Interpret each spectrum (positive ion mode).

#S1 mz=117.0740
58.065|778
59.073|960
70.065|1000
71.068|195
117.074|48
No formula scored well. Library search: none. Elutes at 8.5 min.

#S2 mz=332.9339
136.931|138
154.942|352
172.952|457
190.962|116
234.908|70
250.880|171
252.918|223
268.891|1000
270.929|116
Reads as inorganic or metal-containing ion. A better scan would help confirm this. Elutes at 9.6 min.

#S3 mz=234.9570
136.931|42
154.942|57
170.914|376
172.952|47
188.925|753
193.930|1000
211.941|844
Reads as inorganic or metal-containing ion. Elutes at 9.5 min.

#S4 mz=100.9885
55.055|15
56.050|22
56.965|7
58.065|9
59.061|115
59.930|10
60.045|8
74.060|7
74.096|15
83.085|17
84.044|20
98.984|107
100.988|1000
No formula scored well. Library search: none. Elutes at 9.6 min.

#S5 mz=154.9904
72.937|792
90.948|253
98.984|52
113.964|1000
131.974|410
Reads as inorganic or metal-containing ion. Elutes at 9.2 min.

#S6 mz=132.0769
68.049|100
86.060|436
88.021|31
90.055|1000 C3H8NO2+ (loss of CH2N2)
90.903|35
132.077|496 C4H10N3O2+ precursor
Tentatively Creatine, CN(CC(=O)O)C(=N)N (C4H9N3O2, [M+H]+). Class: Carboxylic acids and derivatives. Elutes at 10.0 min.
Chance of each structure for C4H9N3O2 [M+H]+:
- 0.58 Creatine, CN(CC(=O)O)C(=N)N
- 0.42 other

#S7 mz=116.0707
70.065|1000 C4H8N+ (loss of CH2O2)
88.076|106 C4H10NO+ (loss of CO)
116.071|213 C5H10NO2+ precursor
[M+H]+ of C5H9NO2; probably Proline, O=C(O)C1CCCN1 or a near isomer. Class: Carboxylic acids and derivatives. Elutes at 8.8 min.
Chance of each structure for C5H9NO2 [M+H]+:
- 0.38 Proline, O=C(O)C1CCCN1
- 0.62 other

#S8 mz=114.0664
64.061|12
69.033|13
69.070|19
79.054|13
86.071|153 C3H8N3+ (loss of CO)
96.081|13
114.066|1000 C4H8N3O+ precursor
Tentatively Creatinine, CN1CC(=O)NC1=N or a related isomer (C4H7N3O, [M+H]+). Elutes at 8.7 min.
Chance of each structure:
- 0.39 Creatinine, CN1CC(=O)NC1=N as [M+H]+
- 0.07 Creatine, CN(CC(=O)O)C(=N)N as [M+H-H2O]+
- 0.54 other

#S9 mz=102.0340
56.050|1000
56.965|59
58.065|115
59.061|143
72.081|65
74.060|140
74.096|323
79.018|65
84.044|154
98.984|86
No formula scored well. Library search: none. Elutes at 9.7 min.

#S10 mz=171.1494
55.055|86 C4H7+
72.044|883 C3H6NO+ (loss of C6H13N)
83.086|277 C6H11+ (loss of C3H8N2O)
89.071|1000 C3H9N2O+ (loss of C6H10)
92.049|34
93.057|32
119.018|34
128.023|78
137.028|70
171.149|647 C9H19N2O+ precursor
Ion C9H19N2O+, likely [M+H]+ of C9H18N2O; structure open. Elutes at 10.0 min.
Chance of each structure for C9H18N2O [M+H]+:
- 0.28 3-Cyclohexyl-1,1-dimethylurea, CN(C)C(=O)NC1CCCCC1
- 0.72 other

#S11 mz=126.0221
71.879|26
84.960|266
108.011|574 C2H6NO2S+ (loss of H2O)
126.022|1000 C2H8NO3S+ precursor
Tentatively Taurine, NCCS(=O)(=O)O (C2H7NO3S, [M+H]+). Class: Organic sulfonic acids and derivatives. Elutes at 8.7 min.
Chance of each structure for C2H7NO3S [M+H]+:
- 0.66 Taurine, NCCS(=O)(=O)O
- 0.34 other

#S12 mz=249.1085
56.050|189 C3H6N+
74.060|1000 C3H8NO+
84.044|988 C4H6NO+
102.055|702 C4H8NO2+
120.066|701 C4H10NO3+
130.050|254 C5H8NO3+
140.071|147 C7H10NO2+
161.097|45
185.092|87 C8H13N2O3+ (loss of CH2O2 + H2O)
186.076|197 C8H12NO4+ (loss of CH5NO2)
231.097|46 C9H15N2O5+ (loss of H2O)
232.081|57 C9H14NO6+ (loss of NH3)
Likely gamma-glutamylthreonine, CC(O)C(NC(=O)CCC(N)C(=O)O)C(=O)O (C9H16N2O6, [M+H]+). Class: Carboxylic acids and derivatives. Elutes at 9.4 min.
Chance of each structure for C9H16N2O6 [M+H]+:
- 0.77 gamma-glutamylthreonine, CC(O)C(NC(=O)CCC(N)C(=O)O)C(=O)O
- 0.23 other

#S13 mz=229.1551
58.065|36 C3H8N+
60.081|78 C3H10N+ protonated trimethylamine
70.065|144 C4H8N+ pyrrolinium (proline/pyrrolidine immonium)
88.076|11
114.055|31 C5H8NO2+
124.076|42 C7H10NO+
142.086|353 C7H12NO2+ (loss of C4H9NO)
170.081|30 C8H12NO3+ (loss of C3H9N)
219.782|11
229.155|1000 C11H21N2O3+ precursor
Likely Tmap, CC(C(=O)N1CCCC1C(=O)[O-])[N+](C)(C)C (C11H21N2O3, [M]+). Class: Carboxylic acids and derivatives. Elutes at 8.0 min.
Chance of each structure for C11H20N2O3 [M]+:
- 0.71 Tmap, CC(C(=O)N1CCCC1C(=O)[O-])[N+](C)(C)C
- 0.29 other

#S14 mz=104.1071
58.065|230 C3H8N+ dimethyliminium
59.073|12
60.081|312 C3H10N+ protonated trimethylamine
62.929|45
104.107|1000 C5H14NO+ precursor
Likely Choline, C[N+](C)(C)CCO (C5H14NO, [M]+). Class: Organonitrogen compounds. Elutes at 9.6 min.
Chance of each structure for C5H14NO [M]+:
- 0.78 Choline, C[N+](C)(C)CCO
- 0.22 other

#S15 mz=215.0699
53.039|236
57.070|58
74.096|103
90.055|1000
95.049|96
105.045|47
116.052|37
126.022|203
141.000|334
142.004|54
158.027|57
Low-mass fragments fit 95.049 C6H7O+, 90.055 C3H8NO2+, 74.096 C4H12N+, 57.070 C4H9+, 53.039 C4H5+. No formula scored well. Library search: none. Elutes at 8.8 min.

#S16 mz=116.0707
70.065|1000 C4H8N+ (loss of CH2O2)
74.024|216 C2H4NO2+ (loss of C3H6)
88.076|102 C4H10NO+ (loss of CO)
116.070|232 C5H10NO2+ precursor
[M+H]+ of C5H9NO2; probably Proline, O=C(O)C1CCCN1 or a near isomer. Class: Carboxylic acids and derivatives. Elutes at 10.0 min.
Chance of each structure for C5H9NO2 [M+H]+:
- 0.39 Proline, O=C(O)C1CCCN1
- 0.61 other

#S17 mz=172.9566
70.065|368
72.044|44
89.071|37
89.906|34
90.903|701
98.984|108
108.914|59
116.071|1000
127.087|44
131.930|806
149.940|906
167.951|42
Reads as inorganic or metal-containing ion. A better scan would help confirm this. Elutes at 9.2 min.

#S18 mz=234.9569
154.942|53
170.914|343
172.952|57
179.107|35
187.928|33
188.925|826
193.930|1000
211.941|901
Reads as inorganic or metal-containing ion. Elutes at 10.0 min.

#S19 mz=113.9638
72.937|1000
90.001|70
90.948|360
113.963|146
Likely iron adduct ion: FeC2H4NO+. Elutes at 9.9 min.

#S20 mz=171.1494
55.055|83 C4H7+
72.044|930 C3H6NO+ (loss of C6H13N)
83.086|233 C6H11+ (loss of C3H8N2O)
88.908|44
89.071|1000 C3H9N2O+ (loss of C6H10)
89.906|46
92.050|34
129.934|67
130.933|39
147.945|70
171.149|636 C9H19N2O+ precursor
Ion C9H19N2O+, likely [M+H]+ of C9H18N2O; structure open. Elutes at 9.3 min.
Chance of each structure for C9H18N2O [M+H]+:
- 0.28 3-Cyclohexyl-1,1-dimethylurea, CN(C)C(=O)NC1CCCCC1
- 0.72 other

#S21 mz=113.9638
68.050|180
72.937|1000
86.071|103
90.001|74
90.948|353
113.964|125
Likely iron adduct ion: FeC2H4NO+. Elutes at 9.3 min.

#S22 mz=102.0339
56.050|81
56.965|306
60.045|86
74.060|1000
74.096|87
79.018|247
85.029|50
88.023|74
No formula scored well. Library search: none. Elutes at 8.7 min.

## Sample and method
Organism: Mus musculus
Preparation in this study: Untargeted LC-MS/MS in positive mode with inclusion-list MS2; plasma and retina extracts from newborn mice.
Method: positive mode LC-MS/MS
Project: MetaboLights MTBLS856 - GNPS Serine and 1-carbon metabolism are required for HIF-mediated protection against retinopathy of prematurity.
